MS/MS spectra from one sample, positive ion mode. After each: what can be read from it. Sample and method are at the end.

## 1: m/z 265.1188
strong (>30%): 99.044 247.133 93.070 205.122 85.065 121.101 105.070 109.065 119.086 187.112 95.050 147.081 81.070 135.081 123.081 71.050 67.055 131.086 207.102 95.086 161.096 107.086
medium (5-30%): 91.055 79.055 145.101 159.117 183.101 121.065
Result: Likely Phenylacetylglutamine, NC(=O)CCC(NC(=O)Cc1ccccc1)C(=O)O (C13H16N2O4, [M+H]+). Class: Carboxylic acids and derivatives. A better scan would help confirm this. (p = 0.75). Retention 3.1 min.
Possible structures for C13H16N2O4 [M+H]+ (probability): Phenylacetylglutamine, NC(=O)CCC(NC(=O)Cc1ccccc1)C(=O)O, p=0.75; something else, p=0.25
Annotated peaks: m/z 67.055 C5H7+; m/z 71.050 C4H7O+; m/z 79.055 C6H7+ (piece *c1ccccc1); m/z 81.070 C6H9+; m/z 85.065 C5H9O+; m/z 91.055 C7H7+ benzyl/tropylium; m/z 93.070 C7H9+ (piece *Cc1ccccc1); m/z 95.050 C6H7O+; m/z 95.086 C7H11+; m/z 99.044 C5H7O2+; m/z 105.070 C8H9+; m/z 107.086 C8H11+; m/z 109.065 C7H9O+; m/z 119.086 C9H11+; m/z 121.065 C8H9O+ (piece *C(=O)Cc1ccccc1); m/z 121.101 C9H13+; m/z 123.081 C8H11O+; m/z 131.086 C10H11+; m/z 135.081 C9H11O+; m/z 145.101 C11H13+; m/z 147.081 C10H11O+; m/z 159.117 C12H15+; m/z 161.096 C11H13O+; m/z 183.101 C10H15O3+ (C3H2N2O lost); m/z 207.102 C12H15O3+ (CH2N2O lost)

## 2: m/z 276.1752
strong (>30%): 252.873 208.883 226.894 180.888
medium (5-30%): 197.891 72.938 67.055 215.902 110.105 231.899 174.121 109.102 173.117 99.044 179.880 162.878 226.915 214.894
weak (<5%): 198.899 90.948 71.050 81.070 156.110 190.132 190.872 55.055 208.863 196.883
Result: Ion formula probably C20H22N+. This spectrum alone may not be enough to confirm it. Much of the strong signal is not assigned to this ion. Retention 3.1 min.

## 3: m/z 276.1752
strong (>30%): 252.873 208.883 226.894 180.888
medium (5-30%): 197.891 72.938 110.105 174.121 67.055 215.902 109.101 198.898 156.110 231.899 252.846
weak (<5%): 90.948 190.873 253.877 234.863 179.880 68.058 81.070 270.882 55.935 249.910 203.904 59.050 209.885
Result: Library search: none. No formula scored well. Low-mass fragments fit 109.101 C8H13+, 67.055 C5H7+. Retention 3.1 min.

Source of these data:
MS platform: Q Exactive Plus
Study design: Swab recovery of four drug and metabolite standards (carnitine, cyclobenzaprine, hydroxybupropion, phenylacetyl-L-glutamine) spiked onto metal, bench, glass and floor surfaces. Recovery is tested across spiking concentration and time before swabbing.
Run type: pooled QC
Study: Swabbing Project Massive Documents data
